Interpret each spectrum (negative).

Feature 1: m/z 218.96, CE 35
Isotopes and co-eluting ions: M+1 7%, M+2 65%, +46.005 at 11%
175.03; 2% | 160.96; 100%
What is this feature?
Ion formula C8H5Cl2O3-; adduct and structure open. It comes off at 707 s.

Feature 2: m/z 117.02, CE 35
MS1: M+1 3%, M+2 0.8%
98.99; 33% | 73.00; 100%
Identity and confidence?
Ion formula C4H5O4-; adduct and structure open. This scan alone may not settle the call. It comes off at 706 s.

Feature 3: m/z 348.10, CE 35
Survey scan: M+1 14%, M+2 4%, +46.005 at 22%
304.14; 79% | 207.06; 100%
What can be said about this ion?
Tentatively Ampicillin, CC1(C)SC2C(NC(=O)C(N)c3ccccc3)C(=O)N2C1C(=O)O or a related isomer (C16H19N3O4S, [M-H]-). (p = 0.60). It comes off at 705 s.
Ranked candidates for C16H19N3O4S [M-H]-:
Ampicillin, CC1(C)SC2C(NC(=O)C(N)c3ccccc3)C(=O)N2C1C(=O)O (60%)
CC1(C)SC2CN(NC(=O)Cc3ccccc3)C(=O)N2C1C(=O)O (7%)
Penicillin T, CC1(C)SC2C(NC(=O)Cc3ccc(N)cc3)C(=O)N2C1C(=O)O (7%)
cephradine, CC1=C(C(=O)O)N2C(=O)C(NC(=O)C(N)C3=CCC=CC3)C2SC1 (5%)
not listed (21%)

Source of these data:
Listed for the study as a whole: Jatropha curcas, blank sample
Mass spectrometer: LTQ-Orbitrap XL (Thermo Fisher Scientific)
Sample metadata: dev stage: stage 1 (female flower-buds); tissue: fruit; isolate: KDRI2022_SE15_JC0001; organism: Jatropha curcas
Dataset: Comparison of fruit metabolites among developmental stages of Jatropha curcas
